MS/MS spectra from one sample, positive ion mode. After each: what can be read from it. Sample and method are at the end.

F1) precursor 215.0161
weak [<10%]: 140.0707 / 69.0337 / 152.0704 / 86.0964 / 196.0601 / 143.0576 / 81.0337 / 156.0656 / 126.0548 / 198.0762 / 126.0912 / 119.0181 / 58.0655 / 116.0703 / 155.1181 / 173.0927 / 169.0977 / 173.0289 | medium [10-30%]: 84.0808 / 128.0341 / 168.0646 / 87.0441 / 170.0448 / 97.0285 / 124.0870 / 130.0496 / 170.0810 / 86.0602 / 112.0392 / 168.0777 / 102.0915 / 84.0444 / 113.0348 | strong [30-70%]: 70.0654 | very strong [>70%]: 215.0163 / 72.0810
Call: By mass alone: 87.0441 C4H7O2+. Retention time: 22 s.

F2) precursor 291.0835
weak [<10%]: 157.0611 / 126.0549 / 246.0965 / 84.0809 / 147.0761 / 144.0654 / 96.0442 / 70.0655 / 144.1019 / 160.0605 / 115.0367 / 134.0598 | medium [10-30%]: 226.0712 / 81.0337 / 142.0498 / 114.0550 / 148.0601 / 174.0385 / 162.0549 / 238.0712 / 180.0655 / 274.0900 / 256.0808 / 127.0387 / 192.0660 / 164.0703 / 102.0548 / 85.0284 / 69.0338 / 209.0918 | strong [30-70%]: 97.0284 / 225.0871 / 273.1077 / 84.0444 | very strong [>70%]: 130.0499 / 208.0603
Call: By mass alone: 160.0605 C6H10NO4+, 157.0611 C6H9N2O3+, 147.0761 C5H11N2O3+, 144.1019 C7H14NO2+, 144.0654 C6H10NO3+, 142.0498 C6H8NO3+, 130.0499 C5H8NO3+, 127.0387 C6H7O3+, 126.0549 C6H8NO2+, 114.0550 C5H8NO2+, 102.0548 C4H8NO2+, 97.0284 C5H5O2+, 96.0442 C5H6NO+, 85.0284 C4H5O2+, 84.0809 C5H10N+, 84.0444 C4H6NO+, 81.0337 C5H5O+, 70.0655 C4H8N+, 69.0338 C4H5O+. Retention time: 23 s.

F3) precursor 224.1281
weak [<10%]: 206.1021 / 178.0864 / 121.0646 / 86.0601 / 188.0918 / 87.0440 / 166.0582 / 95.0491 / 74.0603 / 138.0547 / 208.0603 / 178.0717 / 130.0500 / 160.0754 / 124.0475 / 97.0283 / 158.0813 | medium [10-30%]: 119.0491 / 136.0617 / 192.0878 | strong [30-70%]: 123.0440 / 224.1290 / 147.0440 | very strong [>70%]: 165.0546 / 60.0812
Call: [M]+ of C12H18NO3, probably tyrosine betaine, C[N+](C)(C)C(Cc1ccc(O)cc1)C(=O)O. Class: Carboxylic acids and derivatives. Confidence 0.73. Retention time: 24 s.
Structure candidates for C12H18NO3 [M]+, most likely first: 73% tyrosine betaine, C[N+](C)(C)C(Cc1ccc(O)cc1)C(=O)O; 27% none of these
Peak formulas, by exact mass: 60.0812: C3H10N+ protonated trimethylamine; 86.0601: C4H8NO+; 87.0440: C4H7O2+; 95.0491: C6H7O+; 119.0491: C8H7O+; 121.0646: C8H9O+; 123.0440: C7H7O2+; 147.0440: C9H7O2+; 165.0546: C9H9O3+; 178.0864: C10H12NO2+; 224.1290: C12H18NO3+ precursor

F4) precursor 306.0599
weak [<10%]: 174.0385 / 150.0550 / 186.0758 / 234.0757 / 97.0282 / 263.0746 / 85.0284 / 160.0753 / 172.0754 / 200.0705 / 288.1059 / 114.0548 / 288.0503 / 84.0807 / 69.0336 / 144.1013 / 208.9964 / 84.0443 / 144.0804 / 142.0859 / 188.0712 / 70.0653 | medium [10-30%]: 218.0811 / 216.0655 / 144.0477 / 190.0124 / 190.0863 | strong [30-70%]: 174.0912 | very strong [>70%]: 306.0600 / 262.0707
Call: Neutral losses: CO2 to 262.0707. Ranked ion formulas (unconfirmed): C14H12NO7+ (78% of fragment height). If right, neutral C14H11NO7, [M+H]+. Assuming C14H12NO7+: fragments: 262.0707 C13H12NO5+, 234.0757 C12H12NO4+, 218.0811 C12H12NO3+, 216.0655 C12H10NO3+, 200.0705 C12H10NO2+, 190.0863 C11H12NO2+, 174.0912 C11H12NO+, 172.0754 C11H10NO+, 160.0753 C10H10NO+, 150.0550 C8H8NO2+, 97.0282 C5H5O2+, 85.0284 C4H5O2+. Retention time: 24 s.

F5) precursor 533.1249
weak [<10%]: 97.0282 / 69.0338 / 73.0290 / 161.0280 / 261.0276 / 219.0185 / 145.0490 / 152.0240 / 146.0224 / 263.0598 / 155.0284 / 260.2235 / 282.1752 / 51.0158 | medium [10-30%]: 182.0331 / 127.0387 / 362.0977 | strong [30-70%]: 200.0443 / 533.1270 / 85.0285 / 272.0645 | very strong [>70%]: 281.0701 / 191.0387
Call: By mass alone: 127.0387 C6H7O3+, 97.0282 C5H5O2+, 85.0285 C4H5O2+, 73.0290 C3H5O2+, 69.0338 C4H5O+. Retention time: 24 s.

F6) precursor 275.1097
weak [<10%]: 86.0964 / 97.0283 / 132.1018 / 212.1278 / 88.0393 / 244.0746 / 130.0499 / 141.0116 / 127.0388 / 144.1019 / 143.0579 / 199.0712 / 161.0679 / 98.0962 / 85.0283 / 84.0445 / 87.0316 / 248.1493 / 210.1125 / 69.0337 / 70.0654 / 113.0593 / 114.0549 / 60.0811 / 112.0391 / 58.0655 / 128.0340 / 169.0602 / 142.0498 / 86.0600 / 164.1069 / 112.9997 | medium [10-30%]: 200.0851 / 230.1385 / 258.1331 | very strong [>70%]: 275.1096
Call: By mass alone: 169.0602 C7H9N2O3+, 144.1019 C7H14NO2+, 142.0498 C6H8NO3+, 132.1018 C6H14NO2+, 130.0499 C5H8NO3+, 128.0340 C5H6NO3+, 114.0549 C5H8NO2+, 113.0593 C6H9O2+, 112.0391 C5H6NO2+, 98.0962 C6H12N+, 97.0283 C5H5O2+, 88.0393 C3H6NO2+, 86.0964 C5H12N+, 86.0600 C4H8NO+, 85.0283 C4H5O2+, 84.0445 C4H6NO+, 70.0654 C4H8N+, 69.0337 C4H5O+, 60.0811 C3H10N+, 58.0655 C3H8N+. Retention time: 25 s.

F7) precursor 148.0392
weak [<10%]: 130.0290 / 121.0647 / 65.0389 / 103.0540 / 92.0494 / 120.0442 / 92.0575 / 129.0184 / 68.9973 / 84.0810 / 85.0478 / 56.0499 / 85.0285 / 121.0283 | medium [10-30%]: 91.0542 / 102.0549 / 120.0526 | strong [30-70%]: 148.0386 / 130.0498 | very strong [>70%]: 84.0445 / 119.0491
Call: Composition C8H6NO2+; not identified further. Retention time: 25 s.

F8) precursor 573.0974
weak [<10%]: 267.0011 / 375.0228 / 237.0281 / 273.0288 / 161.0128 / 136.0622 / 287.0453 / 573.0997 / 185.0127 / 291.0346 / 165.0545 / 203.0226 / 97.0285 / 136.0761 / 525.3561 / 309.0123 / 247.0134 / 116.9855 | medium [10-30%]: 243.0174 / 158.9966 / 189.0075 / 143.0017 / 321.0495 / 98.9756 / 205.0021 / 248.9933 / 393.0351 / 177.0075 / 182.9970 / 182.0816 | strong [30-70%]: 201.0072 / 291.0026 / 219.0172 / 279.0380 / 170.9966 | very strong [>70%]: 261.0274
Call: Neutral losses: C6H12O6 to 393.0351, C12H20O10 to 248.9933. By mass alone: 136.0761 C8H10NO+, 97.0285 C5H5O2+. Retention time: 26 s.

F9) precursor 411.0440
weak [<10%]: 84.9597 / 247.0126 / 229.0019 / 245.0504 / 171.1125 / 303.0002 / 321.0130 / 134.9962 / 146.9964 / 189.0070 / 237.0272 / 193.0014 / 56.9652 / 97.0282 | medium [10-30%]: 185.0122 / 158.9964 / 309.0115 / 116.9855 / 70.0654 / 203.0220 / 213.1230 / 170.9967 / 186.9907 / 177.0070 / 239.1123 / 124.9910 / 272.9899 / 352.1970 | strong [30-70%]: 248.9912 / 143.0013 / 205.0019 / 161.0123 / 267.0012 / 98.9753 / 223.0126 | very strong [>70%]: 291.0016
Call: Neutral losses: C6H10O5 to 248.9912. By mass alone: 171.1125 C8H15N2O2+, 70.0654 C4H8N+. Retention time: 26 s.

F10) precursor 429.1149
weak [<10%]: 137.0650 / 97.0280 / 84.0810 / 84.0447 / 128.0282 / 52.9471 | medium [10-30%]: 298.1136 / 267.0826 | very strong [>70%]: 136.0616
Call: By mass alone: 136.0616 C5H6N5+, 97.0280 C5H5O2+. Retention time: 28 s.

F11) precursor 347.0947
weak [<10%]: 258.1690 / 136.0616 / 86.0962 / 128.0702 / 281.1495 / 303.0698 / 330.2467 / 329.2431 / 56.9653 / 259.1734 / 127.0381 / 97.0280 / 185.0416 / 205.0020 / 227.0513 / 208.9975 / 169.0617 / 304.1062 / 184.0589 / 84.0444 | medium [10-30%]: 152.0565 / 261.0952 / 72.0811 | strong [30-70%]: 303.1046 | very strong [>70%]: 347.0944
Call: C12H20NaO10+; most likely C12H20O10 as [M+Na]+. No structure assigned. Confidence 0.76. Retention time: 29 s.
Structure candidates for C12H20O10 [M+Na]+, most likely first: 14% CC(O)COC1OC(COC(=O)CC(=O)O)C(O)C(O)C1O (in silico); 86% none of these
Peak formulas, by exact mass: 261.0952: C9H18NaO7+; 303.1046: C11H20NaO8+; 347.0944: C12H20NaO10+ precursor

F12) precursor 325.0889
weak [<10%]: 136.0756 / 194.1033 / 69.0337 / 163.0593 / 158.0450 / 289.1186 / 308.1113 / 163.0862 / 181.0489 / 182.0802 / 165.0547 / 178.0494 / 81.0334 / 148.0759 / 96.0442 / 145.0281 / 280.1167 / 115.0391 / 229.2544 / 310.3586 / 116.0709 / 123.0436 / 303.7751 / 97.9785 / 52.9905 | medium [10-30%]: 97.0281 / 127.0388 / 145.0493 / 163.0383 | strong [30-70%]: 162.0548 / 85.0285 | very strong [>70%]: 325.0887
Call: By mass alone: 158.0450 C6H8NO4+, 136.0756 C8H10NO+, 127.0388 C6H7O3+, 97.0281 C5H5O2+, 96.0442 C5H6NO+, 85.0285 C4H5O2+, 81.0334 C5H5O+, 69.0337 C4H5O+. Retention time: 29 s.

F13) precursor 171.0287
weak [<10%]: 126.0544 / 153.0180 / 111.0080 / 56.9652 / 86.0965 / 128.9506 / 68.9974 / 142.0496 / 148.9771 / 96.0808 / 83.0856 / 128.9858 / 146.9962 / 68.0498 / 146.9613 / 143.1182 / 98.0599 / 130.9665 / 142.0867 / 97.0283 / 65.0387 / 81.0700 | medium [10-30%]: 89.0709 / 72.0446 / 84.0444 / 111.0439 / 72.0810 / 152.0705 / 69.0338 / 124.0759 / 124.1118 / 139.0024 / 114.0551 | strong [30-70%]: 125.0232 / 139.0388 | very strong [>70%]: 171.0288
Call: Neutral losses: H2O to 153.0180, CH4O to 139.0024, CH2O2 to 125.0232, C2H4O2 to 111.0080. By mass alone: 139.0388 C7H7O3+, 125.0232 C6H5O3+, 111.0439 C6H7O2+, 111.0080 C5H3O3+, 97.0283 C5H5O2+, 69.0338 C4H5O+, 65.0387 C5H5+. Retention time: 30 s.

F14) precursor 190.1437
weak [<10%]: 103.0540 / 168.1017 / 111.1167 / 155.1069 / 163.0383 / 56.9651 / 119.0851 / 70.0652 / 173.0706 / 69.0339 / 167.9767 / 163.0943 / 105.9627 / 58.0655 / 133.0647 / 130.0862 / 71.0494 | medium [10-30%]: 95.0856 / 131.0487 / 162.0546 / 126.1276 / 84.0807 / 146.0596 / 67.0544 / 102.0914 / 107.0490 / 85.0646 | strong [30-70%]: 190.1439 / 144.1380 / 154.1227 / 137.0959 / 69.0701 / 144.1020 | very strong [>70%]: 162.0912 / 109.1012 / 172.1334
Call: C9H20NO3+; most likely C9H19NO3 as [M+H]+. No structure assigned. Confidence 0.82. Retention time: 31 s.
Peak formulas, by exact mass: 58.0655: C3H8N+; 67.0544: C5H7+; 69.0339: C4H5O+; 69.0701: C5H9+; 70.0652: C4H8N+; 71.0494: C4H7O+; 84.0807: C5H10N+; 85.0646: C5H9O+; 95.0856: C7H11+; 102.0914: C5H12NO+; 103.0540: C8H7+; 109.1012: C8H13+; 111.1167: C8H15+; 119.0851: C9H11+; 126.1276: C8H16N+; 130.0862: C6H12NO2+; 137.0959: C9H13O+; 144.1020: C7H14NO2+; 144.1380: C8H18NO+; 154.1227: C9H16NO+; 155.1069: C9H15O2+; 172.1334: C9H18NO2+; 190.1439: C9H20NO3+ precursor

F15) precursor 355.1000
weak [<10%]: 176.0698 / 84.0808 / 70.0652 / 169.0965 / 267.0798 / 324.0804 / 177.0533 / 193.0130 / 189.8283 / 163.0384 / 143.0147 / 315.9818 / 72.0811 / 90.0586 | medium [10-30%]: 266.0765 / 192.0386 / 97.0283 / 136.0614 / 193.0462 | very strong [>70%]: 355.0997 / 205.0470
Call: [M+Na]+ of C14H20O9; a weak lead is Leonuriside A, COc1cc(O)cc(OC)c1OC1OC(CO)C(O)C(O)C1O or something close to it. A better scan would help confirm this. Confidence 0.52. Retention time: 31 s.
Structure candidates for C14H20O9 [M+Na]+, most likely first: 28% Leonuriside A, COc1cc(O)cc(OC)c1OC1OC(CO)C(O)C(O)C1O; 14% Koaburaside, COc1cc(OC2OC(CO)C(O)C(O)C2O)cc(OC)c1O; 58% none of these
Peak formulas, by exact mass: 97.0283: C5H5O2+; 192.0386: C8H9NaO4+•; 193.0462: C8H10NaO4+; 205.0470: C9H10NaO4+; 266.0765: C11H15NaO6+•; 355.0997: C14H20NaO9+ precursor

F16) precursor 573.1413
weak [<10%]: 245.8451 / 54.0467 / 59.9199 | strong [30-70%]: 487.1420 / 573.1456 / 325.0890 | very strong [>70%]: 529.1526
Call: Tentative composition C22H30NaO16+. Confidence 0.89. Retention time: 32 s.
Peak formulas, by exact mass: 325.0890: C13H18NaO8+; 487.1420: C19H28NaO13+; 529.1526: C21H30NaO14+; 573.1456: C22H30NaO16+ precursor

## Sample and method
Source given for the study: C57BL/6N
Instrument: Q Exactive
Study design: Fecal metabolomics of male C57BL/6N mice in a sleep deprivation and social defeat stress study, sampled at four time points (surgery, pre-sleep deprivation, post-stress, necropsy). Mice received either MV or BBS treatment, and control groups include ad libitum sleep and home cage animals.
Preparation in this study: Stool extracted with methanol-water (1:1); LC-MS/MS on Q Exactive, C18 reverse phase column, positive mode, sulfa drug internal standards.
This injection: time: pre sleep deprivation; material: rodent bedding; latitude and longitude as deposited: 42.06 N, 87.67 W; extract: methanol-water (1:1); method: C18 reverse phase, positive mode, Q Exactive
Project: ONR Primary - Stool
Repository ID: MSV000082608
